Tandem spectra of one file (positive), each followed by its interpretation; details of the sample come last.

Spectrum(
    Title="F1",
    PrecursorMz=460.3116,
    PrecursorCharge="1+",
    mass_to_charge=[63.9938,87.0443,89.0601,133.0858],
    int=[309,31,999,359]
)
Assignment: Fragments with one fitting formula: 89.0601 C4H9O2+. No formula scored well. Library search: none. tR 1.7 min.

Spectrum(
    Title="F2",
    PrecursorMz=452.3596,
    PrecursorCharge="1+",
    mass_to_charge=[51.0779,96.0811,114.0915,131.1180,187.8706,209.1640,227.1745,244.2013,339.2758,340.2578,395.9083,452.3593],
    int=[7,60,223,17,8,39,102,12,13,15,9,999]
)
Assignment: Fragments with one fitting formula: 131.1180 C6H15N2O+, 114.0915 C6H12NO+, 96.0811 C6H10N+. No formula scored well. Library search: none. tR 1.7 min.

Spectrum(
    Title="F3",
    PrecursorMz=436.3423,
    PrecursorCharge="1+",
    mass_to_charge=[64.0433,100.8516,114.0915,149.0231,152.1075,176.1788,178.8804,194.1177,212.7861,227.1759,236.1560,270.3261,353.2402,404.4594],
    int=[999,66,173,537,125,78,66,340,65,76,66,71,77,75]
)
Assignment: Fragments with one fitting formula: 152.1075 C9H14NO+, 114.0915 C6H12NO+. No formula scored well. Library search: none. tR 1.7 min.

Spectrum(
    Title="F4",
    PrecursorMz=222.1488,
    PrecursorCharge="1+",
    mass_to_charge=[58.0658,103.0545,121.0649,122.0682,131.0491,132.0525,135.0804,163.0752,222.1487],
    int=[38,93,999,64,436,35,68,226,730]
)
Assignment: Fragments with one fitting formula: 135.0804 C9H11O+, 121.0649 C8H9O+, 103.0545 C8H7+. No formula scored well. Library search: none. tR 1.8 min.

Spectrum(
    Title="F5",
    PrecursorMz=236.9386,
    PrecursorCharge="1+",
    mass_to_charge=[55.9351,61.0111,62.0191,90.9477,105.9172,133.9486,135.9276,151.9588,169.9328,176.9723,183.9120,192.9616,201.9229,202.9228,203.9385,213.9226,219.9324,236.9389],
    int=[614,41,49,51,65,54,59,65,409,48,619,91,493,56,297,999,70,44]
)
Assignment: Likely inorganic or metal-containing ion. Confidence 0.80. tR 1.8 min.

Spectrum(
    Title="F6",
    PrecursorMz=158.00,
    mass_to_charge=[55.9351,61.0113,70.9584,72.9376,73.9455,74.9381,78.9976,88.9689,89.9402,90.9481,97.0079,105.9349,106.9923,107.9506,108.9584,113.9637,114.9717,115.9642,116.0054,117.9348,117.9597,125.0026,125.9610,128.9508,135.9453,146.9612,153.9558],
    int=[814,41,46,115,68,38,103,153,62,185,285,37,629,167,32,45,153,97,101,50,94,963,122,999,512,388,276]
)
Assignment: Likely inorganic or metal-containing ion. Confidence 0.80. tR 1.8 min.

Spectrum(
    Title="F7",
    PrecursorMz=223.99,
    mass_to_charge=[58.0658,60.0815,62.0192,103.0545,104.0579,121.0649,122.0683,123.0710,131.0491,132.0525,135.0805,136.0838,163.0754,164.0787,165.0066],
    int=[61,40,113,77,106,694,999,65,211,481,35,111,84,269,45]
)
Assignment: Likely inorganic or metal-containing ion. A better scan would help confirm this. Confidence 0.78. tR 1.8 min.

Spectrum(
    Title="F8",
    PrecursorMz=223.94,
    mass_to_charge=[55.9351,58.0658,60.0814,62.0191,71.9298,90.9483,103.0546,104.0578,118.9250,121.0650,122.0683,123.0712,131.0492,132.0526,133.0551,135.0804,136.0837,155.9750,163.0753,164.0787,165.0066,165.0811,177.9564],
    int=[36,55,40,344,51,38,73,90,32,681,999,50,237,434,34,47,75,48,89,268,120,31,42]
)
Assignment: Likely inorganic or metal-containing ion. A better scan would help confirm this. Confidence 0.78. tR 1.8 min.

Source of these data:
Organism: Euphorbiaceae
Instrument: Q-Exactive Plus
Preparation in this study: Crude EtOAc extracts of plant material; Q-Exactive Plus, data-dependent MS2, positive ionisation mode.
Method: Q-Exactive Plus, ddMS2, positive mode
Material: plant crude extract
Extract: ethyl acetate
Setting: New Caledonia
Project: New Caledonian Euphorbiaceae part1
Keywords: euphorbiaceae, new-caledonia
